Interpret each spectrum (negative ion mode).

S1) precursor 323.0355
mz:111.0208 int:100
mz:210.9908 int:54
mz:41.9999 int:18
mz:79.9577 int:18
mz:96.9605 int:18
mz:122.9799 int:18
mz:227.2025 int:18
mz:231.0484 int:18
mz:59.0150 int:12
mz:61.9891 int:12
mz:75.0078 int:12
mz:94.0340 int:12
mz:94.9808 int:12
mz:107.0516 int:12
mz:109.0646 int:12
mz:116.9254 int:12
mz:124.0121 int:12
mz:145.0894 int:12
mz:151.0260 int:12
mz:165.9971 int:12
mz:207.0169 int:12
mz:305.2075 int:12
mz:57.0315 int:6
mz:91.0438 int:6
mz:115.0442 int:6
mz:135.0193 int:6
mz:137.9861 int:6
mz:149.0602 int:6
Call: Small ions: 75.0078 C2H3O3-, 59.0150 C2H3O2-. Tentative formulas, best first: C10H15N2O6S2- (83% of fragment height). Eluted at 113 s.

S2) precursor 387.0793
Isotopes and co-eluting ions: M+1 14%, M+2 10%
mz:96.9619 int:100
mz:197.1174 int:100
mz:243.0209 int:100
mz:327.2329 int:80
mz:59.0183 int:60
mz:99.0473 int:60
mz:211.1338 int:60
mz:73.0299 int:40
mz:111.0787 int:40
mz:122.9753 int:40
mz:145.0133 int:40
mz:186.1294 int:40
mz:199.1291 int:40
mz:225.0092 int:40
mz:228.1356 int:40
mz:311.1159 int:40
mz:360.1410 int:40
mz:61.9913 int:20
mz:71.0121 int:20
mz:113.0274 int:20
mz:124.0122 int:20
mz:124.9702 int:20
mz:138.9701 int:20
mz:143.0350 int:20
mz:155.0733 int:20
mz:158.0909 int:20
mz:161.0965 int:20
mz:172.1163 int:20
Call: Small ions: 99.0473 C5H7O2-, 73.0299 C3H5O2-. Eluted at 120 s.

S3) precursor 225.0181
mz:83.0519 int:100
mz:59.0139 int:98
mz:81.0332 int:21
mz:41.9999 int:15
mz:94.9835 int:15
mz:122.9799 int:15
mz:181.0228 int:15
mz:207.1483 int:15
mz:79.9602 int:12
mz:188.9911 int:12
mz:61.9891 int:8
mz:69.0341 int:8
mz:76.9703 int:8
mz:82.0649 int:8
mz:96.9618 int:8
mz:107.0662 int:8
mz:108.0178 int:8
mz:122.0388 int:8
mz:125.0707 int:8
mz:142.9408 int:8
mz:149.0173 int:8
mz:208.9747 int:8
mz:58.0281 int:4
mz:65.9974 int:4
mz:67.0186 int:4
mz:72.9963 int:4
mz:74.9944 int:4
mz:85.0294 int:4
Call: Small ions: 59.0139 C2H3O2-. Tentative formulas, best first: C5H9N2O6S- (54% of fragment height). The spectrum may be mixed. Eluted at 110 s.

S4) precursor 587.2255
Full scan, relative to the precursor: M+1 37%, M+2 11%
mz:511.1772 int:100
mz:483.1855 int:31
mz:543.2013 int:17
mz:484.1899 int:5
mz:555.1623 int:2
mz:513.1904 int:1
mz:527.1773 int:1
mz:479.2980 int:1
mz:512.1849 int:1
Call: Tentative formulas, best first: C26H39N2O11S- (91% of fragment height). Eluted at 116 s.

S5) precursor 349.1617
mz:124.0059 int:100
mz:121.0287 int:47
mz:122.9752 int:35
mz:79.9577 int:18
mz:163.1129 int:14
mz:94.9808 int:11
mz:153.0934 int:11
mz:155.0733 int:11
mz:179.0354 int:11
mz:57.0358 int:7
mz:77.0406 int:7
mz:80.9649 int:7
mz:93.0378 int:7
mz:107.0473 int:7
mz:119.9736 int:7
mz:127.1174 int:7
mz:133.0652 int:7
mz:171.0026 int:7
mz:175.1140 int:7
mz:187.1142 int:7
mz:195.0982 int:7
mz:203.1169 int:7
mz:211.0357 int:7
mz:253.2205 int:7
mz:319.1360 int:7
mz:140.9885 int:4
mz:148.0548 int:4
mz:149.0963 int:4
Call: Small ions: 77.0406 C6H5-, 57.0358 C3H5O-. Eluted at 113 s.

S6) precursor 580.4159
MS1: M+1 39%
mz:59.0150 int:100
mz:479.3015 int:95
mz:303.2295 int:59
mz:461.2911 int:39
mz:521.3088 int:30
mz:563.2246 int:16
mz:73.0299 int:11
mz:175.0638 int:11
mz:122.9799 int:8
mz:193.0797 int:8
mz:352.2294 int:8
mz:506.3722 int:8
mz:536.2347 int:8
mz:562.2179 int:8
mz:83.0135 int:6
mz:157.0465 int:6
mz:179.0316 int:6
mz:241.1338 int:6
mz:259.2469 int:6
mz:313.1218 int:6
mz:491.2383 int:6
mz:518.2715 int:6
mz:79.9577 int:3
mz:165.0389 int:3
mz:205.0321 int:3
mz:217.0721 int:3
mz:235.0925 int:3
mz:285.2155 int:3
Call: Small ions: 73.0299 C3H5O2-, 59.0150 C2H3O2-. Eluted at 113 s.

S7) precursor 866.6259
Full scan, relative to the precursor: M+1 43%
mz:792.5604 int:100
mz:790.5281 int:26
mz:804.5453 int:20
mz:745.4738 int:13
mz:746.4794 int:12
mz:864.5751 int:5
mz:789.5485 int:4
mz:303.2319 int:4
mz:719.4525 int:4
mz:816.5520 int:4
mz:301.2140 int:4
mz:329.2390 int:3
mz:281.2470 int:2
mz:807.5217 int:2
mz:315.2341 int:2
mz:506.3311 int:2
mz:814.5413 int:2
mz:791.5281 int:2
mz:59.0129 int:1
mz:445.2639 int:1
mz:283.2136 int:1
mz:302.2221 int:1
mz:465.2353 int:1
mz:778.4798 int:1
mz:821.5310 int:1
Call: Tentative composition C49H89NO9P-. Eluted at 118 s.
Fragment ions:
- 792.5604 C45H79NO8P- (loss of C4H10O)
- 789.5485 C46H78O8P- (loss of C3H11NO)

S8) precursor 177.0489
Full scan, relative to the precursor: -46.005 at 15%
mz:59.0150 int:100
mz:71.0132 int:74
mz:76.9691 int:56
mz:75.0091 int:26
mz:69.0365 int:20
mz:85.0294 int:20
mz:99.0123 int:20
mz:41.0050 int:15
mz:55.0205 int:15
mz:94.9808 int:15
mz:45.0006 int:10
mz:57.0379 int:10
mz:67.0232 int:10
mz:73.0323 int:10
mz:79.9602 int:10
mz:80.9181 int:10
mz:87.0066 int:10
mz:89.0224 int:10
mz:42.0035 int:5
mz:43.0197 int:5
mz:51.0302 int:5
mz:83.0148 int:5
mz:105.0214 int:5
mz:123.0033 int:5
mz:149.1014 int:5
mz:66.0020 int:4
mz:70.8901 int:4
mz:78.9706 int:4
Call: No annotation. Eluted at 111 s.

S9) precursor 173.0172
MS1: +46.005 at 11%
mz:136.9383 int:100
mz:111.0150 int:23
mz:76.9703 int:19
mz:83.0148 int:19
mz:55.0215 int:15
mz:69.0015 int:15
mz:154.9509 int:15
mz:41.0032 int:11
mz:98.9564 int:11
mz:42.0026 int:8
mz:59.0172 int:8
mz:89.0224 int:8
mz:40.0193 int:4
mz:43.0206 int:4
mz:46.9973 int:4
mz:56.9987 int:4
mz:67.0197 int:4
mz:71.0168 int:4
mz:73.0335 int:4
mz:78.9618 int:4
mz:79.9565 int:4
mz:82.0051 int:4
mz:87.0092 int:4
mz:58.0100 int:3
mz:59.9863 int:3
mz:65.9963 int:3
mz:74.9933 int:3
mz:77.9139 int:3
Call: No annotation. Eluted at 119 s.

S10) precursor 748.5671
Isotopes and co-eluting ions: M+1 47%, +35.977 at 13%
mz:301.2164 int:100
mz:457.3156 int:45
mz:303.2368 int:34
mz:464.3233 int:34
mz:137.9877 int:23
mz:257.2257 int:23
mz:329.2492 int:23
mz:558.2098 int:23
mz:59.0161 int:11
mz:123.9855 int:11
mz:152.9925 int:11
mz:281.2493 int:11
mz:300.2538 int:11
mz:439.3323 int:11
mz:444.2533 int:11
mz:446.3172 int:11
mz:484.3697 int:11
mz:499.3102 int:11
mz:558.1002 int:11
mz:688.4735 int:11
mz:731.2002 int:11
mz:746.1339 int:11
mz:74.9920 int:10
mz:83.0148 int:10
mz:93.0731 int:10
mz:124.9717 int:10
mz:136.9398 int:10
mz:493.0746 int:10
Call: Small ions: 93.0731 C7H9-, 83.0148 C4H3O2-. Eluted at 118 s.

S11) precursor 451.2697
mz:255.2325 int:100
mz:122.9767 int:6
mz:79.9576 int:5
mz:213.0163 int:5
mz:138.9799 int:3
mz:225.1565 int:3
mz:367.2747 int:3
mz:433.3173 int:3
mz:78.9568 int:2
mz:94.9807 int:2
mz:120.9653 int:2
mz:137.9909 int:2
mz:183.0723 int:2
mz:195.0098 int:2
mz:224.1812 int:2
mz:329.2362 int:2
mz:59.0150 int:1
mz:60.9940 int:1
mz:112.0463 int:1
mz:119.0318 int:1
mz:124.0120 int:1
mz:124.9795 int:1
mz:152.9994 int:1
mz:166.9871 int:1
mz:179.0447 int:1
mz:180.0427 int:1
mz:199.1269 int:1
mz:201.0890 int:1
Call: Tentative composition C25H39O7-. Confidence 0.55. Eluted at 117 s.
Fragment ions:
- 255.2325 C16H31O2-

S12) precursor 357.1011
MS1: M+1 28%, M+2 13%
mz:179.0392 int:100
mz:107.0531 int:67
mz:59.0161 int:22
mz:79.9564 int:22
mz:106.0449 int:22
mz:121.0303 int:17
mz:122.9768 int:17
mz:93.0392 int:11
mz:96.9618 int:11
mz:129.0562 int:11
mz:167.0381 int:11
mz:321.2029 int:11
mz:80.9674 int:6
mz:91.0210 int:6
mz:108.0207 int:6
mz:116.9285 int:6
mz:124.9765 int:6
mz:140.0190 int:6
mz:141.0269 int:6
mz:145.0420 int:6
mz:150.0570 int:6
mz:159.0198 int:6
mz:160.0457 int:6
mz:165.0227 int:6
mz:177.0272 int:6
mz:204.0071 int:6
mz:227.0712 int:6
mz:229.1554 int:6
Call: Tentative formulas, best first: C16H21O7S- (68% of fragment height). Eluted at 112 s.

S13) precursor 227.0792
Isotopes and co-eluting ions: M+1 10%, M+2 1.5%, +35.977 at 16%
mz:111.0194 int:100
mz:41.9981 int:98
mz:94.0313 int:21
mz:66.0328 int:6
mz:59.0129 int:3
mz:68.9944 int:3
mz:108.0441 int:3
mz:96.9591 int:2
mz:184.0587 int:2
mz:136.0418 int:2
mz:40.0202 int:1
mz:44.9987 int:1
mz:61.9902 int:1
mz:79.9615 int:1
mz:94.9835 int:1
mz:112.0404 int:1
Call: Small ions: 111.0194 C4H3N2O2-. Tentative formulas, best first: C8H11N4O4- (79% of fragment height); C6H16N2O5P- (79% of fragment height). Eluted at 113 s.

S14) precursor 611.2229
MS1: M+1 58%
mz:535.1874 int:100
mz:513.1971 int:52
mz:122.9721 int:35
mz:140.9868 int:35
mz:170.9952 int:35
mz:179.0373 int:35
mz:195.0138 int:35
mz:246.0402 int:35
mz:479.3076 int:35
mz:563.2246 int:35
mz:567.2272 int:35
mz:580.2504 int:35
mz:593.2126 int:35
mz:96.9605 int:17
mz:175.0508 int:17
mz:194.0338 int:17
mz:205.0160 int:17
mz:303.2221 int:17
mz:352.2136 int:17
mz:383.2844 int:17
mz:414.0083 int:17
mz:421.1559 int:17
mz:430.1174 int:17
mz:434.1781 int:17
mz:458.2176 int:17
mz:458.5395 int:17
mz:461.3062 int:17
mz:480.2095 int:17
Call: Losses from the precursor: CH4S to 563.2246. Eluted at 112 s.

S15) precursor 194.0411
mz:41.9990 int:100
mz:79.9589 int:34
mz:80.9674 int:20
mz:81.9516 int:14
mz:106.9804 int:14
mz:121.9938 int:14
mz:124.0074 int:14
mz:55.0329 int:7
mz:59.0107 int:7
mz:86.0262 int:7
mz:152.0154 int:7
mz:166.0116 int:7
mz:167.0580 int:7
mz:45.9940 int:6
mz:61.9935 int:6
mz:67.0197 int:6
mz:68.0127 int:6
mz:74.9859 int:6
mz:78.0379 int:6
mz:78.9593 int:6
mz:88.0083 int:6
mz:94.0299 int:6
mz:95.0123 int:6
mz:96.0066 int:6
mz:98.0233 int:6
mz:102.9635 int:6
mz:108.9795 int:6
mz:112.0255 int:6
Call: No annotation. Eluted at 116 s.

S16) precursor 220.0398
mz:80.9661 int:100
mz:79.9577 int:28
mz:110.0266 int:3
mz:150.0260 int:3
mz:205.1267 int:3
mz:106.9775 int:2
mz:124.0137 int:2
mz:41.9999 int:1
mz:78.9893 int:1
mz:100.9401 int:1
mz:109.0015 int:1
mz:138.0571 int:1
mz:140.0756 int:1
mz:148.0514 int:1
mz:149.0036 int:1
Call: Tentative formulas, best first: C6H10N3O4S- (67% of fragment height). Eluted at 112 s.

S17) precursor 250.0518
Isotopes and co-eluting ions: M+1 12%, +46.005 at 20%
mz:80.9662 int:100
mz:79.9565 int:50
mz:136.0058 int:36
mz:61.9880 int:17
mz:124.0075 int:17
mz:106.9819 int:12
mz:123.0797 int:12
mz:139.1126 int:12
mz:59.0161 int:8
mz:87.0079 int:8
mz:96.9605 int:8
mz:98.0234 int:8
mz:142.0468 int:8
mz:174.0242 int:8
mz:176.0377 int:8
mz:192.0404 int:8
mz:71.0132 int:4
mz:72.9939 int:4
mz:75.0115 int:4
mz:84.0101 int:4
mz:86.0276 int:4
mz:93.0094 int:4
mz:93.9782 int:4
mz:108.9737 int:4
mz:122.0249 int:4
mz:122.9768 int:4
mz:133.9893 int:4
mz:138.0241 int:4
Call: Small ions: 87.0079 C3H3O3-. Tentative formulas, best first: C12H12NO3S- (69% of fragment height). Eluted at 110 s.

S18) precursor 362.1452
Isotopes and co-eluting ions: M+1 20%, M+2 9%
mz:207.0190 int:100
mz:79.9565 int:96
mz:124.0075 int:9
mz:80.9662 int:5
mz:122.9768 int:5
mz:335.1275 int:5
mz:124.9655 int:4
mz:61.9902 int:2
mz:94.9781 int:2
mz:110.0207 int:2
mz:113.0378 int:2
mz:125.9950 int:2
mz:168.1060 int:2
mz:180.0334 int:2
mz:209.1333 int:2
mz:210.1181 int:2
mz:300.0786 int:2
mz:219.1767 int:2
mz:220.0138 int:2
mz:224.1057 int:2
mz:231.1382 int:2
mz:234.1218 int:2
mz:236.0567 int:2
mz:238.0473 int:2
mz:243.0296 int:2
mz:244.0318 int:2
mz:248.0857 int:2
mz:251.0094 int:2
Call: Tentative formulas, best first: C16H28NO4S2- (80% of fragment height). Eluted at 121 s.

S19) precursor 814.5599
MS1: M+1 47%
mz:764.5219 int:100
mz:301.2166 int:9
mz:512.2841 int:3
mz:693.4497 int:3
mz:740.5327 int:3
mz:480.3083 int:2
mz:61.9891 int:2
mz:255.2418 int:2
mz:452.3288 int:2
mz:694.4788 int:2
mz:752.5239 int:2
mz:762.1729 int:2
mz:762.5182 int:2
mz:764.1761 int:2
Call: C44H81NO10P-; most likely C42H78NO8P as [M+CH3COO]-. No structure assigned. Confidence 0.71. Eluted at 119 s.
Fragment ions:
- 764.5219 C43H75NO8P- (loss of CH6O2)

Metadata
Source: Haliotis discus hannai
Acquired on: ABI Sciex 5600 TripleTOF
Preparation in this study: Hepatopancreas of three pooled abalones ground in liquid nitrogen, extracted with methanol:acetonitrile:water 2:2:1, dried and reconstituted; HILIC UHPLC (BEH Amide) on TripleTOF 6600, positive and negative mode.
This injection: acclimation: 30 °C for 62 days; method: negative ion mode, HILIC; treatment: 31 °C acute heat for 3 hours; material: hepatopancreas; heat exposure: group H exposure to 31°C for 3hours
Study: Metabolomics Adaptation of Juvenile Pacific Abalone Haliotis discus hannai to Heat Stress
